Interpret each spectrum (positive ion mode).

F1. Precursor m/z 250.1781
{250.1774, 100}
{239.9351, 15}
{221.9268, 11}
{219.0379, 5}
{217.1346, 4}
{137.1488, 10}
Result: Ion formula C13H25NNaO2+; adduct and structure open. Another ion of the same compound would help confirm this. Retention 269 s.

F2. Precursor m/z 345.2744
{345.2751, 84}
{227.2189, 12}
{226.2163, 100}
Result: Likely CCCCCCCCCCCC(=O)NCCN(CCO)CC(=O)O or a close isomer (C18H36N2O4, [M+H]+). Retention 273 s.
Peaks: 226.2163 C14H28NO+; 345.2751 precursor
Possible structures for C18H36N2O4 [M+H]+ (probability): CCCCCCCCCCCC(=O)NCCN(CCO)CC(=O)O (0.70); none of these (0.30)

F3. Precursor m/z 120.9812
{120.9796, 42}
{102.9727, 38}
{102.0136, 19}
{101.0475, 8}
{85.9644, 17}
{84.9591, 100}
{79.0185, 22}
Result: Reads as inorganic or metal-containing ion. This scan alone may not settle the call. Retention 272 s.

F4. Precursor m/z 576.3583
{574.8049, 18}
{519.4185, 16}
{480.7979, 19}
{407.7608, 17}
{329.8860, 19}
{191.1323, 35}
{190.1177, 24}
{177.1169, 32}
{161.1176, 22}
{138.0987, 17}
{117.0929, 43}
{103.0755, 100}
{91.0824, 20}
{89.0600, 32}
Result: Ion formula C25H54NO13+; adduct and structure open. This scan alone may not settle the call. Retention 283 s.

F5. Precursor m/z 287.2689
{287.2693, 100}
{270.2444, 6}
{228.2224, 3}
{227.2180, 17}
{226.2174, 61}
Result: Likely formula C16H34N2O2 ([M+H]+, ion C16H35N2O2+). This scan alone may not settle the call. Retention 271 s.
Peaks: 226.2174 C14H28NO+ loss of C2H7NO; 270.2444 C16H32NO2+ loss of NH3; 287.2693 precursor
Possible structures for C16H34N2O2 [M+H]+ (probability): N-[2-(2-hydroxyethylamino)ethyl]dodecanamide, CCCCCCCCCCCC(=O)NCCNCCO (0.35); none of these (0.65)

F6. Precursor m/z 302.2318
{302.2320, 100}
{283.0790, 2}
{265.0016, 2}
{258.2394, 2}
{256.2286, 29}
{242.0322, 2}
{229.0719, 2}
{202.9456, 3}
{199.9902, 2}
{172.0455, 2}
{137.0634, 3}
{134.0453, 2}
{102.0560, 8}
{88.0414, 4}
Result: Likely formula C16H31NO4 ([M+H]+, ion C16H32NO4+). Retention 280 s.
Peaks: 102.0560 C4H8NO2+; 134.0453 C4H8NO4+; 256.2286 C15H30NO2+ loss of CH2O2; 302.2320 precursor
Possible structures for C16H31NO4 [M+H]+ (probability): 2-[carboxymethyl(dodecyl)amino]acetic acid, CCCCCCCCCCCCN(CC(=O)O)CC(=O)O (0.16); none of these (0.84)

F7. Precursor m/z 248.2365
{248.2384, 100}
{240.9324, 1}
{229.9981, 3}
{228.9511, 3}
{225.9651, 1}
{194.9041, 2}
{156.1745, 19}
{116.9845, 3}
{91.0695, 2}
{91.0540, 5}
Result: Ion formula probably C17H30N+. Class: Benzene and substituted derivatives. Retention 264 s.
Peaks: 91.0540 C7H7+; 156.1745 C10H22N+ loss of C7H8; 248.2384 precursor

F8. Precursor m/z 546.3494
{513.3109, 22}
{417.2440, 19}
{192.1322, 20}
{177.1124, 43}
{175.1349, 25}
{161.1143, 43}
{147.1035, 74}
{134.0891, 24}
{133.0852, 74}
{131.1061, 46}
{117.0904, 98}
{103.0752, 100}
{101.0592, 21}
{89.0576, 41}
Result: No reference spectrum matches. No confident formula. Retention 305 s.

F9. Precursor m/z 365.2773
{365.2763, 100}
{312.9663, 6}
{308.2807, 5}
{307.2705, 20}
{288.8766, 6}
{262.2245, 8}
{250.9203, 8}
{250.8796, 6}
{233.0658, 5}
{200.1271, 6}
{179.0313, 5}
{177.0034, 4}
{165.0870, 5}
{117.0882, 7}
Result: Ion formula probably C19H38N2NaO3+. This scan alone may not settle the call. Retention 279 s.

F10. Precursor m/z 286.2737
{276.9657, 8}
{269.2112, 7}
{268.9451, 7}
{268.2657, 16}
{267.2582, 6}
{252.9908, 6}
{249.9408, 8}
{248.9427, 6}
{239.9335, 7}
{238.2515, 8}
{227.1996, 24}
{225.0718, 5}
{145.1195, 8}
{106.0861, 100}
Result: Likely formula C17H35NO2 ([M+H]+, ion C17H36NO2+). This scan alone may not settle the call. Retention 313 s.
Peaks: 106.0861 C4H12NO2+; 227.1996 C14H27O2+ loss of C3H9N; 238.2515 C16H32N+ loss of CH4O2; 268.2657 C17H34NO+ loss of H2O

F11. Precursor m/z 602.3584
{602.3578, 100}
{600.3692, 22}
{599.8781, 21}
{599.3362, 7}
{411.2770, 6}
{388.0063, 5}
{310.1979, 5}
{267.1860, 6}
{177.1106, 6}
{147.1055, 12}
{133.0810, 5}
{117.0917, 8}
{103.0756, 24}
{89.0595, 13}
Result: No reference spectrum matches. No confident formula. By mass alone: 89.0595 C4H9O2+. Retention 273 s.

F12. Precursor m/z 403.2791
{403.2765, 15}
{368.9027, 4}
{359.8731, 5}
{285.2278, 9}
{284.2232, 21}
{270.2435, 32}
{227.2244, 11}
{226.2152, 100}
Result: Ion formula probably C20H39N2O6+. Retention 271 s.
Peaks: 226.2152 C14H28NO+; 270.2435 C16H32NO2+; 284.2232 C16H30NO3+; 403.2765 precursor
Possible structures for C20H38N2O6 [M+H]+ (probability): CCCCCCCCCCCC(=O)N(CCO)CCN(CC(=O)O)CC(=O)O (0.28); CCCCCCCCCCCC(=O)NCCN(CCOCC(=O)O)CC(=O)O (0.10); none of these (0.62)

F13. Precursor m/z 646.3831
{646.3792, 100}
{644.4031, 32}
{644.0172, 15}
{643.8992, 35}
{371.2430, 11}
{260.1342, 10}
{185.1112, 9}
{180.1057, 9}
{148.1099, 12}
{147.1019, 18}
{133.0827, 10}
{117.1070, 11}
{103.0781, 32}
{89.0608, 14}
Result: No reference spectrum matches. No confident formula. By mass alone: 89.0608 C4H9O2+. Retention 274 s.

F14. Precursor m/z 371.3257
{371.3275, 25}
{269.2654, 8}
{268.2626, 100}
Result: Ion formula probably C21H43N2O3+. Retention 316 s.
Peaks: 268.2626 C17H34NO+; 371.3275 precursor

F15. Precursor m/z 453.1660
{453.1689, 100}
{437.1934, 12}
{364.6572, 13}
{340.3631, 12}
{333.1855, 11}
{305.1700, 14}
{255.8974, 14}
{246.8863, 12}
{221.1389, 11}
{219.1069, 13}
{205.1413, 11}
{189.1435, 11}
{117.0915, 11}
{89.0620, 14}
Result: Ion formula probably C24H30KO6+. Another ion of the same compound would help confirm this. Retention 312 s.

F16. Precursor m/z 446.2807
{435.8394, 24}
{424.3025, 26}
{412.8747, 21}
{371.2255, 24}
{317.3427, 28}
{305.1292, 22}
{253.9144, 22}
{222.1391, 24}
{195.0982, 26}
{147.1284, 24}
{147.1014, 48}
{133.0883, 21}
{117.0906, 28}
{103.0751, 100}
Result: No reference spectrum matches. Ranked ion formulas (unconfirmed): C28H36N3O2+ 0.10. Retention 267 s.

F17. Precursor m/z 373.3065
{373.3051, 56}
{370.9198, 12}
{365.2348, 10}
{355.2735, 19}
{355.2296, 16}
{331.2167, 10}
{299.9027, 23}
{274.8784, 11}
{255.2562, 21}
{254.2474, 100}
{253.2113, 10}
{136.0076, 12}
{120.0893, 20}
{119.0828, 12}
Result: [M+H]+ of C20H40N2O4; a weak lead is CCCCCCCCCCCCCC(=O)NCCN(CCO)CC(=O)O or something close to it. Retention 311 s.
Peaks: 119.0828 C4H11N2O2+; 254.2474 C16H32NO+; 373.3051 precursor
Possible structures for C20H40N2O4 [M+H]+ (probability): CCCCCCCCCCCCCC(=O)NCCN(CCO)CC(=O)O (0.56); none of these (0.44)

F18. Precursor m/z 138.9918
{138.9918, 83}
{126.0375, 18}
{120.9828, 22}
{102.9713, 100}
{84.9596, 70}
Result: Reads as calcium adduct ion (CaCH7O5+). Retention 302 s.

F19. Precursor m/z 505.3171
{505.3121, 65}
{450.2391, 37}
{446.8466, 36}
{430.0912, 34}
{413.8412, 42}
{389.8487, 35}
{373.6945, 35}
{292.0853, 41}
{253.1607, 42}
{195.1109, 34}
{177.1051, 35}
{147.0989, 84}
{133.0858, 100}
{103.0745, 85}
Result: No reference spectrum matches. No confident formula. Retention 258 s.

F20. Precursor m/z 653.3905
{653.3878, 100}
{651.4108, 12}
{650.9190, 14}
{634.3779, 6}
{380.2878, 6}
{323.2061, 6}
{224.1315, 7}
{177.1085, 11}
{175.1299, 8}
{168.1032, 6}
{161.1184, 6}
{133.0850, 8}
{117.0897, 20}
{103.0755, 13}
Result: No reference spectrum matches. No confident formula. Retention 285 s.

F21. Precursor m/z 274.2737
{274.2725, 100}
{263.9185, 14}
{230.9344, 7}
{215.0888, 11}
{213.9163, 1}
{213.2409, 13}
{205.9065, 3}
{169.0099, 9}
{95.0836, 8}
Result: Ion formula probably C16H36NO2+. This scan alone may not settle the call. Retention 283 s.

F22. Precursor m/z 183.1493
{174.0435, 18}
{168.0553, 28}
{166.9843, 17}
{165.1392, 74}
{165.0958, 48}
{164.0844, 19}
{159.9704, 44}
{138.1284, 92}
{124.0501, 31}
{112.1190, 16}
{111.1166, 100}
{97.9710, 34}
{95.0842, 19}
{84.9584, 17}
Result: Ion formula probably C10H19N2O+. Retention 256 s.
Peaks: 95.0842 C7H11+ loss of C3H8N2O; 111.1166 C8H15+ loss of C2H4N2O; 138.1284 C9H16N+ loss of CH3NO; 165.1392 C10H17N2+ loss of H2O

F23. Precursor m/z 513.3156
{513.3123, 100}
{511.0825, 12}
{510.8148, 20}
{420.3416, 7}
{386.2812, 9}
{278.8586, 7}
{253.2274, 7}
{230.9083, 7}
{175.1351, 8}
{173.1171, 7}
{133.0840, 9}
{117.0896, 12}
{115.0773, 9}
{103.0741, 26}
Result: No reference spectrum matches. No confident formula. By mass alone: 115.0773 C6H11O2+. Retention 308 s.

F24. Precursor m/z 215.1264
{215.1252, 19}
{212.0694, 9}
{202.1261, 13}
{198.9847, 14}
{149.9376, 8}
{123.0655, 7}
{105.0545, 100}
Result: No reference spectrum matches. Ranked ion formulas (unconfirmed): C11H19O4+ 0.12. By mass alone: 105.0545 C4H9O3+. Retention 280 s.

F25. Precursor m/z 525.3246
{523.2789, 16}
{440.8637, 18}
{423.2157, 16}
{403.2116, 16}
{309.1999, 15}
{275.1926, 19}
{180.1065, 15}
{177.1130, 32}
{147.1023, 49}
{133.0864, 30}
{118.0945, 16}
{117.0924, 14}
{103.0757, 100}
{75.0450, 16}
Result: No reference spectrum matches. No confident formula. By mass alone: 75.0450 C3H7O2+. Retention 269 s.

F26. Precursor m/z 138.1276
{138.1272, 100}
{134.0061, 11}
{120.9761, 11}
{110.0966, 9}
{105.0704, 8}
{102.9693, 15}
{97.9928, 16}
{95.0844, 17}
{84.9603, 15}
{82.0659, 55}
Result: Likely formula C9H15N ([M+H]+, ion C9H16N+). Retention 281 s.
Peaks: 82.0659 C5H8N+ loss of C4H8; 95.0844 C7H11+ loss of C2H5N; 110.0966 C7H12N+ loss of C2H4; 138.1272 precursor
Possible structures for C9H15N [M+H]+ (probability): 3,6-dimethylhept-2-enenitrile, CC(=CC#N)CCC(C)C (0.05); 2,3,5-trimethylhexa-2,5-dien-1-imine, C=C(C)CC(C)=C(C)C=N (0.04); CCC=CN1C=CCCC1 (in silico) (0.04); none of these (0.87)

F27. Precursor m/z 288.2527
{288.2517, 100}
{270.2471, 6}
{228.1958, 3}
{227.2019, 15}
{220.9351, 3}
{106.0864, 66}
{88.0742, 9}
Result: [M+H]+ of C16H33NO3; a weak lead is Lauryl diethanolamide, CCCCCCCCCCCC(=O)N(CCO)CCO or something close to it. Class: Fatty Acyls. This scan alone may not settle the call. Retention 314 s.
Peaks: 88.0742 C4H10NO+; 106.0864 C4H12NO2+; 227.2019 C14H27O2+ loss of C2H7NO; 228.1958 C13H26NO2+ loss of C3H8O; 288.2517 precursor
Possible structures for C16H33NO3 [M+H]+ (probability): Lauryl diethanolamide, CCCCCCCCCCCC(=O)N(CCO)CCO (0.31); none of these (0.69)

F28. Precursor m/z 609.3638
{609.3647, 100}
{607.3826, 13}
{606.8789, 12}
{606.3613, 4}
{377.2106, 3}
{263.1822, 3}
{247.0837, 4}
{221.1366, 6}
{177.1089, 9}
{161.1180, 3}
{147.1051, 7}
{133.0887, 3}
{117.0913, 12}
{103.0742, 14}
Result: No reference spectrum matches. No confident formula. Retention 283 s.

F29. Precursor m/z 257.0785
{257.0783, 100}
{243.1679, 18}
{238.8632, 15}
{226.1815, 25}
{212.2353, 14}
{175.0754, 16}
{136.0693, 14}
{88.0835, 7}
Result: Ion formula probably C13H14NaO4+. Another ion of the same compound would help confirm this. Retention 289 s.

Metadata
Sample origin: Homo sapiens
Acquired on: maXis
Sample: method: C18 reverse phase, ESI positive, maXis; extract: ethanol-water 1:1; clinical group: healthy; material: facial skin swab
Project: Shiseido skin samples
